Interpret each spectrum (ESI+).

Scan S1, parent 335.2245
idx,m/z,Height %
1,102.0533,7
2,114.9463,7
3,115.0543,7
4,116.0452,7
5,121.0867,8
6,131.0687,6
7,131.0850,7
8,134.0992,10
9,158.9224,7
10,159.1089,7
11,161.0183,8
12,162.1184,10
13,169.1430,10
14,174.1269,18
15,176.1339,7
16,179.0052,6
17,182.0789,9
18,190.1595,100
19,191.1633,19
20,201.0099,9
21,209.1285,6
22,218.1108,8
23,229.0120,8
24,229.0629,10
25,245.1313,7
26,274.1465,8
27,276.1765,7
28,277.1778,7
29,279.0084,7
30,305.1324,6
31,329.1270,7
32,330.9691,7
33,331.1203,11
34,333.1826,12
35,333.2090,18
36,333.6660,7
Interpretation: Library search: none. No confident formula. Low-mass fragments fit 174.1269 C12H16N+, 131.0850 C10H11+, 115.0543 C9H7+. Elutes at 3.9 min.

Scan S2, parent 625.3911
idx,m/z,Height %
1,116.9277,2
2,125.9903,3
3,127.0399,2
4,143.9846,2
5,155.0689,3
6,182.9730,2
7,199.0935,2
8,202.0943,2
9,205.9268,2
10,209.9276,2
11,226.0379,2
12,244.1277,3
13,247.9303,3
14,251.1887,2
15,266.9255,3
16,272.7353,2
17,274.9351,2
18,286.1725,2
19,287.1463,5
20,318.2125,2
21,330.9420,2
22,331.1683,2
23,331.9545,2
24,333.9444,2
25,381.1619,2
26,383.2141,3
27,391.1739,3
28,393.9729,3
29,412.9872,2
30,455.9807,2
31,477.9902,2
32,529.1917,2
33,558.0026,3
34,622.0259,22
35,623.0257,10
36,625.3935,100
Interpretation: Tentative composition C34H57O10+. The call may need more than this one scan. Elutes at 4.9 min.

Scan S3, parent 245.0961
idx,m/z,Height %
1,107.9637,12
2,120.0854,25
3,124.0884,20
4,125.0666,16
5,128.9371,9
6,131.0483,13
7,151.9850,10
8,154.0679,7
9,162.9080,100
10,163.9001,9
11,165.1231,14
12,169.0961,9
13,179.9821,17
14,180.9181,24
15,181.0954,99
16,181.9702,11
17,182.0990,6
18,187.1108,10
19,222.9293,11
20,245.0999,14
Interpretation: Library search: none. No confident formula. Low-mass fragments fit 169.0961 C8H13N2O2+. Elutes at 8.9 min.

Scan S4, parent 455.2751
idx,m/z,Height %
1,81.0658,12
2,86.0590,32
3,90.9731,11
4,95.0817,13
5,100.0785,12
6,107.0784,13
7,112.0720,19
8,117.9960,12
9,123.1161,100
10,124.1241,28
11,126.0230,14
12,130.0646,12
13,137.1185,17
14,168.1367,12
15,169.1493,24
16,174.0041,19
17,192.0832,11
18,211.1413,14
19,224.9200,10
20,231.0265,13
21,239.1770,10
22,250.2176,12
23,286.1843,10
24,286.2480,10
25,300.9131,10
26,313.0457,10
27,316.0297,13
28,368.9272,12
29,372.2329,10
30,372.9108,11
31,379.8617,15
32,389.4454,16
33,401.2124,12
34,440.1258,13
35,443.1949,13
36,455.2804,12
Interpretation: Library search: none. No confident formula. Low-mass fragments fit 130.0646 C9H8N+, 123.1161 C9H15+. Elutes at 4.6 min.

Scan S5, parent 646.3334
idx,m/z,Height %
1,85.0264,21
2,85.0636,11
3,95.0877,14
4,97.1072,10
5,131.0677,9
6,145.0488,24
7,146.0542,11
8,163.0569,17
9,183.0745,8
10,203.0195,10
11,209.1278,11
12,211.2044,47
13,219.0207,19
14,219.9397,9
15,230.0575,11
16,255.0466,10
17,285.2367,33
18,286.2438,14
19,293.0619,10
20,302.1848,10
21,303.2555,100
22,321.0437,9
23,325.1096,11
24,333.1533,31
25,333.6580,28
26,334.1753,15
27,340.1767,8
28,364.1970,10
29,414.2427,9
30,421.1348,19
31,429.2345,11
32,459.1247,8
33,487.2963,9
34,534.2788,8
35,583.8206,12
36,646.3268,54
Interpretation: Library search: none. No confident formula. Low-mass fragments fit 145.0488 C6H9O4+. Elutes at 4.1 min.

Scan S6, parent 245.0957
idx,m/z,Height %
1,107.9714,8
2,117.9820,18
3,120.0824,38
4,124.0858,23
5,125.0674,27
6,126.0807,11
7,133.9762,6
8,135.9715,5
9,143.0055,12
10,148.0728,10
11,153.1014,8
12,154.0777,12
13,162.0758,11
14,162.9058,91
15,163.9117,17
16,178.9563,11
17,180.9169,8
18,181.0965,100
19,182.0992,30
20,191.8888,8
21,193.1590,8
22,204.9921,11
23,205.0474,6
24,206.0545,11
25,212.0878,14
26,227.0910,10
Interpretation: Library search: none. No confident formula. Low-mass fragments fit 153.1014 C8H13N2O+. Elutes at 8.2 min.

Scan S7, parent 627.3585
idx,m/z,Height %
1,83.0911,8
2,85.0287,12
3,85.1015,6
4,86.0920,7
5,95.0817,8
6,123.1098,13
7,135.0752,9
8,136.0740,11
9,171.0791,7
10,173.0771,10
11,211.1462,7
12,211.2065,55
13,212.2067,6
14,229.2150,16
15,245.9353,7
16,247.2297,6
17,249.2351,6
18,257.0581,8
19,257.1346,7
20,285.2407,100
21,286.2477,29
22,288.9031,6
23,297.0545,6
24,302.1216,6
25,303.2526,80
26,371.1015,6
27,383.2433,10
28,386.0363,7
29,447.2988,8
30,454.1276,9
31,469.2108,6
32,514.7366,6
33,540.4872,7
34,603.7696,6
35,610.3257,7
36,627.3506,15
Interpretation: Tentative composition C29H55O14+. Elutes at 4.1 min.
Peak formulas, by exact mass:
  85.0287 = C4H5O2+
  85.1015 = C6H13+
  171.0791 = C12H11O+
  229.2150 = C14H29O2+
  285.2407 = C17H33O3+
  303.2526 = C17H35O4+
  627.3506 = precursor

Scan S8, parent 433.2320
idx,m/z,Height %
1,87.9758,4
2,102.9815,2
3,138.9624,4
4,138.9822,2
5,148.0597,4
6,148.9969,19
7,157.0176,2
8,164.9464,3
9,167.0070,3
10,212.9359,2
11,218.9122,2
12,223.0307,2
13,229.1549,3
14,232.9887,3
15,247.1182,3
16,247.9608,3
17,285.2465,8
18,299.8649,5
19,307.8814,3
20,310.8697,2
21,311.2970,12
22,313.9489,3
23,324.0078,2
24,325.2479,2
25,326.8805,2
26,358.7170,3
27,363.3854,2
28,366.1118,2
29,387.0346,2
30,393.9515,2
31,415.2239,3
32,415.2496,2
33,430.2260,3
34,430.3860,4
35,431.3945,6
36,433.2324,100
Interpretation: The ion is C19H39NaO7P+. This ion alone may not settle the call. Elutes at 5.3 min.

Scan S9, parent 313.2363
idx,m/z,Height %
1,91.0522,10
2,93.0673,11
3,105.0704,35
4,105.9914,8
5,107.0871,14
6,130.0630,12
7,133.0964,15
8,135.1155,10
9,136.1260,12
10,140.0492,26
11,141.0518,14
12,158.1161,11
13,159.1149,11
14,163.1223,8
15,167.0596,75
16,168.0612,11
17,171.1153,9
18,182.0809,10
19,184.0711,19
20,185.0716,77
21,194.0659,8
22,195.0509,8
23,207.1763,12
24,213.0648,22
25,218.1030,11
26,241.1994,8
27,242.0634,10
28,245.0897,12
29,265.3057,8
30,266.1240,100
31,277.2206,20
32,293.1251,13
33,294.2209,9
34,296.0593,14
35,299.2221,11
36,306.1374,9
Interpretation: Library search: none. No confident formula. Low-mass fragments fit 163.1223 C10H15N2+. Elutes at 3.7 min.

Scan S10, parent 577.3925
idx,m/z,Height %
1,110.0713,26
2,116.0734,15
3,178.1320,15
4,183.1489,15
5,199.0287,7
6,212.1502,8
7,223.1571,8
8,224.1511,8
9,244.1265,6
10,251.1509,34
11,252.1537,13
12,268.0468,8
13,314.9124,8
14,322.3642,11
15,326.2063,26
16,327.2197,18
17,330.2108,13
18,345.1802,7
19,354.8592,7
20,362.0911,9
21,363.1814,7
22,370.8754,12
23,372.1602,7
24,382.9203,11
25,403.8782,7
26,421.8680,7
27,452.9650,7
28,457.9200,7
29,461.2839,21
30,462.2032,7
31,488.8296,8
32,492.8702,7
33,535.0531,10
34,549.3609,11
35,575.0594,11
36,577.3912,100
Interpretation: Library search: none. No confident formula. Neutral losses: C2H4 to 549.3609. Low-mass fragments fit 110.0713 C5H8N3+. Often a marker: 110.0713 (histidine immonium); isomers are possible. Elutes at 4.8 min.

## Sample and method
Species named by the depositors: Homo sapiens
MS platform: maXis
Study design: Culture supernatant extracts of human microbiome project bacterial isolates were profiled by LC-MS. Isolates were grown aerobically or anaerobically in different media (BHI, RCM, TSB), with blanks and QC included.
This injection: setting: anaerobic; method: C18 reverse phase, positive ESI, maXis Impact HD; strain: Peptostreptococcaceae sp. AS15; material: culture supernatant; extract: SPE, 100% methanol elution; medium: tryptic soy broth
Study: HMP cultures full set
